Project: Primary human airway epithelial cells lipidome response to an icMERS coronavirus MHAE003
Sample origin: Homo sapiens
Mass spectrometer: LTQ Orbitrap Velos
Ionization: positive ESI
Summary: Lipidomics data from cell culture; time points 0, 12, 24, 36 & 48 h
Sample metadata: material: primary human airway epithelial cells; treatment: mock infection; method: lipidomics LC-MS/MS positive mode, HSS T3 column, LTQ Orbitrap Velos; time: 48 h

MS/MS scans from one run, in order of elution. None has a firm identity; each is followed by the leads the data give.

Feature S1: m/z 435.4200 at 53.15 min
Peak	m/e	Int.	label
1	95.0853	0.770	C7H11+
2	97.1010	0.498	C7H13+
3	109.1009	0.975	C8H13+
4	111.1166	0.454	C8H15+
5	113.0594	0.336	C6H9O2+
6	123.1165	0.868	C9H15+
7	137.0958	0.198	C9H13O+
8	137.1320	1.000	C10H17+
9	141.0905	0.236	C8H13O2+
10	151.1477	0.382	C11H19+
11	165.1268	0.262	C11H17O+
12	165.1633	0.309	C12H21+
13	179.1426	0.237	C12H19O+
14	179.1790	0.227	C13H23+
15	183.1373	0.611	C11H19O2+
16	207.1738	0.190	C14H23O+
17	417.4089	0.279	C29H53O+
18	435.4204	0.182	precursor
Result: Ion C29H55O2+, likely [M+H]+ of C29H54O2; structure open. Estimated probability 0.80.

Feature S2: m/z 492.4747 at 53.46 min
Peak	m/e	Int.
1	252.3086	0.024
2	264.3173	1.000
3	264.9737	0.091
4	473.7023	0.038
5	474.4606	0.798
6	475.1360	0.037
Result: Composition C32H62NO2+; not identified further. A better scan would help confirm this. Much of the strong signal is not assigned to this ion.

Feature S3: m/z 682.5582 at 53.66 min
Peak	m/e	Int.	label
1	252.2678	0.107	C17H34N+
2	256.2627	0.024
3	264.2678	1.000	C18H34N+
4	282.2784	0.106	C18H36NO+
5	490.4973	0.020
6	502.4973	0.029
7	504.5130	0.044	C34H66NO+
8	520.5071	0.040
Result: A weak lead: HexCer 34:1;O2, C40H77NO8, [M+H-H2O]+. Estimated probability 0.60.

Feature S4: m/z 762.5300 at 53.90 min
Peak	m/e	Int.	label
1	184.0728	1.000	C5H15NO4P+
2	185.0764	0.231
3	186.0772	0.214
4	187.0805	0.057
Result: Ion C40H77NO10P+, likely [M+H]+ of C40H76NO10P; structure open. Class: Glycerophospholipids. Estimated probability 0.97.

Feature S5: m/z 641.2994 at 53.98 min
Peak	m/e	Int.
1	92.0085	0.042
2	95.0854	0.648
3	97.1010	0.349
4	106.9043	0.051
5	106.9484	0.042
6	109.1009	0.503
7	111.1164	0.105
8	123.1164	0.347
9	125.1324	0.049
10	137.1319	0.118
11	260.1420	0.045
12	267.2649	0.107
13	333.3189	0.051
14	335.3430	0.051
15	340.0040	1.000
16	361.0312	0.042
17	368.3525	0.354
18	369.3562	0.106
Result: Small ions: 137.1319 C10H17+, 123.1164 C9H15+, 111.1164 C8H15+, 109.1009 C8H13+, 97.1010 C7H13+, 95.0854 C7H11+.

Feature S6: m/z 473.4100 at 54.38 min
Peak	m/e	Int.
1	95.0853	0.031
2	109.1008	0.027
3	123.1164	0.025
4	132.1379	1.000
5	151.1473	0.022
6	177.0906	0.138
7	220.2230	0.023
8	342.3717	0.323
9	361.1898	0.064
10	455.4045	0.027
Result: Formula candidates: C30H53N2O2+ (score 0.38, explains 69%). Small ions: 132.1379 C7H18NO+.

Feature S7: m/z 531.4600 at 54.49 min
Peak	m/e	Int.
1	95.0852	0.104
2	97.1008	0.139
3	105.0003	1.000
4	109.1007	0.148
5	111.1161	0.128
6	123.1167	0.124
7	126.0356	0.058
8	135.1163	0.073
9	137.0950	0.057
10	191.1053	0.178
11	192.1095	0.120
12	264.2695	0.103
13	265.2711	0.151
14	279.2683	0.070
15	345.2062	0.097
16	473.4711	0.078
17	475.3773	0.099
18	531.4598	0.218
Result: Small ions: 135.1163 C10H15+, 123.1167 C9H15+, 111.1161 C8H15+, 109.1007 C8H13+, 97.1008 C7H13+, 95.0852 C7H11+.

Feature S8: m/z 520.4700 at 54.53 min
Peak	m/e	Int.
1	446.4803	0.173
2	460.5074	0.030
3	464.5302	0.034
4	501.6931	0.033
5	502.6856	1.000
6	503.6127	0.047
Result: Composition C33H62NO3+; not identified further. A better scan would help confirm this. Much of the strong signal is not assigned to this ion.

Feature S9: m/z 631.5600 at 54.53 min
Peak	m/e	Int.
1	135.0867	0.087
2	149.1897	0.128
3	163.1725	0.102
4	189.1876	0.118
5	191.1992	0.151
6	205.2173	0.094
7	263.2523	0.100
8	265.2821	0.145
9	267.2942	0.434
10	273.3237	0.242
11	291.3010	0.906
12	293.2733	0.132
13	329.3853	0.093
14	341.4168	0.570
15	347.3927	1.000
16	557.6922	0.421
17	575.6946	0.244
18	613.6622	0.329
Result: Composition C41H75O4+; not identified further. A better scan would help confirm this. Much of the strong signal is not assigned to this ion.

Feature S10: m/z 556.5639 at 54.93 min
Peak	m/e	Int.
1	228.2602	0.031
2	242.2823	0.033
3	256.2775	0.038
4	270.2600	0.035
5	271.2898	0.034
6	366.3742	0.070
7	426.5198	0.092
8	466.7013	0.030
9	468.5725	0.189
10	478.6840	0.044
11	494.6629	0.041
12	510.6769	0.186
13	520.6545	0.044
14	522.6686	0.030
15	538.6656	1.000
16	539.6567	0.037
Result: Best ion formula, uncertain: C35H74NO3+. A better scan would help confirm this. Much of the strong signal is not assigned to this ion.

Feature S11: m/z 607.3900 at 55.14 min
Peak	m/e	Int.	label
1	95.0853	0.171	C7H11+
2	96.0886	0.046
3	97.1009	0.097	C7H13+
4	109.1009	0.112	C8H13+
5	110.1041	0.030
6	111.1164	0.048	C8H15+
7	121.1009	0.058	C9H13+
8	123.1165	0.053	C9H15+
9	135.1164	0.060	C10H15+
10	137.1319	0.024
11	149.1321	0.026
12	265.2515	0.052	C18H33O+
13	266.2549	0.045
14	383.1397	0.068	C22H24O4P+
15	439.2021	0.533	C26H32O4P+
16	495.2641	1.000	C30H40O4P+
17	551.3273	0.352	C34H48O4P+
18	607.3904	0.047	precursor
Result: Ion C38H56O4P+, likely [M+H]+ of C38H55O4P; structure open. Estimated probability 0.81.
Structure candidates for C38H55O4P [M+H]+, most likely first: CC(C)(C)c1ccc(OP(=O)(Oc2ccc(C(C)(C)C)cc2C(C)(C)C)Oc2ccc(C(C)(C)C)cc2C(C)(C)C)cc1 (in silico), p=0.15; (2-tert-butylphenyl) bis(2,4-ditert-butylphenyl) phosphate, CC(C)(C)c1ccc(OP(=O)(Oc2ccccc2C(C)(C)C)Oc2ccc(C(C)(C)C)cc2C(C)(C)C)c(C(C)(C)C)c1, p=0.06; none of these, p=0.79

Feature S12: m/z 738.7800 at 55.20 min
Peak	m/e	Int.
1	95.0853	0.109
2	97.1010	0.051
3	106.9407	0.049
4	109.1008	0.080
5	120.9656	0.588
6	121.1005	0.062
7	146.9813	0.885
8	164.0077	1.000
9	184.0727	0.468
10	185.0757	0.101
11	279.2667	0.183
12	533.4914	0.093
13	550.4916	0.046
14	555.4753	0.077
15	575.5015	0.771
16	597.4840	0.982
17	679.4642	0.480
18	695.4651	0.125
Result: Small ions: 121.1005 C9H13+, 109.1008 C8H13+, 97.1010 C7H13+, 95.0853 C7H11+.

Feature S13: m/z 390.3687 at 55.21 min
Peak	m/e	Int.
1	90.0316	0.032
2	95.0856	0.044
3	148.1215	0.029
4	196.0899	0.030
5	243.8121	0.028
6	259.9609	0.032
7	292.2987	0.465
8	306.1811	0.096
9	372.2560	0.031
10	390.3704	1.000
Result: Formula candidates: C26H48NO+ (score 0.14, explains 40%). Small ions: 95.0856 C7H11+.

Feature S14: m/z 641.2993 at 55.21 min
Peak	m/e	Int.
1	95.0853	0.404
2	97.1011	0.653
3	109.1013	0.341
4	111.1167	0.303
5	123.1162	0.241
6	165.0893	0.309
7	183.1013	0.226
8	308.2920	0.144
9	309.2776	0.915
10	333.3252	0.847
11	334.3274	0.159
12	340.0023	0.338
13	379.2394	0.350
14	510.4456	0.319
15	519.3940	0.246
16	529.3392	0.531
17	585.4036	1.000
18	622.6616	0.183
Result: Small ions: 123.1162 C9H15+, 111.1167 C8H15+, 109.1013 C8H13+, 97.1011 C7H13+, 95.0853 C7H11+.

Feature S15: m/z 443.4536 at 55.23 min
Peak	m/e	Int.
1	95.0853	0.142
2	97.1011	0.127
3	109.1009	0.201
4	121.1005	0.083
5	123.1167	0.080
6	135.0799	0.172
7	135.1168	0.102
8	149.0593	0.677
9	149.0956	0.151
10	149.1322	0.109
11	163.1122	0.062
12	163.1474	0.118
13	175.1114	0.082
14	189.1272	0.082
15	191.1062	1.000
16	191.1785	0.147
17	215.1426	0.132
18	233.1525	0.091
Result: Formula candidates: C27H59N2O2+ (score 0.10, explains 97%). Small ions: 163.1474 C12H19+, 163.1122 C11H15O+, 149.1322 C11H17+, 135.1168 C10H15+, 123.1167 C9H15+, 121.1005 C9H13+, 109.1009 C8H13+, 97.1011 C7H13+, 95.0853 C7H11+.

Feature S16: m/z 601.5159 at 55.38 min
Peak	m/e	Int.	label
1	93.0697	0.181	C7H9+
2	95.0854	1.000	C7H11+
3	97.1010	0.301	C7H13+
4	107.0853	0.168	C8H11+
5	109.1009	0.492	C8H13+
6	111.1166	0.113	C8H15+
7	113.0958	0.116	C7H13O+
8	121.1009	0.322	C9H13+
9	123.1165	0.207	C9H15+
10	133.1008	0.106	C10H13+
11	135.1165	0.287	C10H15+
12	137.1321	0.155	C10H17+
13	147.1165	0.096	C11H15+
14	149.1321	0.186	C11H17+
15	163.1476	0.102	C12H19+
16	263.2362	0.099	C18H31O+
17	265.2518	0.196	C18H33O+
18	601.5171	0.822	precursor
Result: Ion C39H69O4+, likely [M+H-H2O]+ of C39H70O5; structure open. Estimated probability 0.83.

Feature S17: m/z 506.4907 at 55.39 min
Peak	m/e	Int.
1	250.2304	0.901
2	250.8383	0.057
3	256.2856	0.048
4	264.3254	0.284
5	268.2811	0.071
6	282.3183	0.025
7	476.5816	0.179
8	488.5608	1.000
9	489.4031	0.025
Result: Composition C33H64NO2+; not identified further. A better scan would help confirm this. Much of the strong signal is not assigned to this ion.

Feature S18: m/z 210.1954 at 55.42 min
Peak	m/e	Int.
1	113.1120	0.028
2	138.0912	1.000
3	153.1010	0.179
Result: Composition C12H24N3+; not identified further. A better scan would help confirm this. Much of the strong signal is not assigned to this ion.

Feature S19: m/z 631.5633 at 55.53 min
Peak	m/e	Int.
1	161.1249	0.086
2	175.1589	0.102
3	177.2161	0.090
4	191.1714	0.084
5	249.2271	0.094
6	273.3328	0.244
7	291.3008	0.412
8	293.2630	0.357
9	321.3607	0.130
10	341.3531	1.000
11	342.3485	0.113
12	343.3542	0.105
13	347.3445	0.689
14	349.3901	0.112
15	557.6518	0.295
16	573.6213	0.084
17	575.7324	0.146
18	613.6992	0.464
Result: Best ion formula, uncertain: C41H75O4+. A better scan would help confirm this. Much of the strong signal is not assigned to this ion.

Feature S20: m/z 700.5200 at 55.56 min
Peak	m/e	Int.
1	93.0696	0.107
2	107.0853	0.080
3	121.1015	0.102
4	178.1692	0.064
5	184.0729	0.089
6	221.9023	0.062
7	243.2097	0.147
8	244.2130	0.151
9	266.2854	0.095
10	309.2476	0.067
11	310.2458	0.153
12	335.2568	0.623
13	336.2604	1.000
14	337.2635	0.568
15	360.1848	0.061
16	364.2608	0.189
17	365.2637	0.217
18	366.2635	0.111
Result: Small ions: 121.1015 C9H13+, 107.0853 C8H11+, 93.0696 C7H9+.

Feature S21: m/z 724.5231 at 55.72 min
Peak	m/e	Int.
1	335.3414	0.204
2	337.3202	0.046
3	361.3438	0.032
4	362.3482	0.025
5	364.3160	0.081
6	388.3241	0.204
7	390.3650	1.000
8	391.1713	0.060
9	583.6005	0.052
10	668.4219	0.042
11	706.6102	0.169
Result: Composition C41H75NO7P+; not identified further. A better scan would help confirm this.

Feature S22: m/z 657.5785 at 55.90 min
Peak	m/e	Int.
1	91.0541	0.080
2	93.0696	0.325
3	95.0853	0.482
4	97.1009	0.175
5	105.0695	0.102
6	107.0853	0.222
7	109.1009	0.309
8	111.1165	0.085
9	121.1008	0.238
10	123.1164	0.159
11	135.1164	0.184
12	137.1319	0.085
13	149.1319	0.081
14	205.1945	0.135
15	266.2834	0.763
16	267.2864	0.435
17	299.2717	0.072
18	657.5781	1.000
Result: Small ions: 149.1319 C11H17+, 137.1319 C10H17+, 135.1164 C10H15+, 123.1164 C9H15+, 121.1008 C9H13+, 111.1165 C8H15+, 109.1009 C8H13+, 107.0853 C8H11+, 105.0695 C8H9+, 97.1009 C7H13+, 95.0853 C7H11+, 93.0696 C7H9+, 91.0541 C7H7+.

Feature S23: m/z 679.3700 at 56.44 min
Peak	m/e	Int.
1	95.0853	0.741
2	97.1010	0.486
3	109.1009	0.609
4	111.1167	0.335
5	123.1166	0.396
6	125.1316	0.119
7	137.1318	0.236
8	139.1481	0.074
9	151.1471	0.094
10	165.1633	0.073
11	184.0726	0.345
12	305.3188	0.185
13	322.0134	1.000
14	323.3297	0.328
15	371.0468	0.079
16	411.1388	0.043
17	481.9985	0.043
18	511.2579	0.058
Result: Small ions: 165.1633 C12H21+, 151.1471 C11H19+, 139.1481 C10H19+, 137.1318 C10H17+, 125.1316 C9H17+, 123.1166 C9H15+, 111.1167 C8H15+, 109.1009 C8H13+, 97.1010 C7H13+, 95.0853 C7H11+.

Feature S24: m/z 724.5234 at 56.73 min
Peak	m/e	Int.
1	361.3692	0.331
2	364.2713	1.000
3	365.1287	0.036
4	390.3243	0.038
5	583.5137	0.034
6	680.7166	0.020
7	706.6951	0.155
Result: Composition C41H75NO7P+; not identified further. A better scan would help confirm this. Estimated probability 0.98.

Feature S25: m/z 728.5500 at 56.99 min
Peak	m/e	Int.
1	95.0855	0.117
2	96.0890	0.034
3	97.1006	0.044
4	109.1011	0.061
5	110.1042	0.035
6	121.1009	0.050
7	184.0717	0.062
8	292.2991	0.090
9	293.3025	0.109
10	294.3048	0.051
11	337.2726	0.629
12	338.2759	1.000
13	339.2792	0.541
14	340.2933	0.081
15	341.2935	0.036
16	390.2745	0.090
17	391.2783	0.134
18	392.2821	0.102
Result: Small ions: 121.1009 C9H13+, 109.1011 C8H13+, 95.0855 C7H11+.
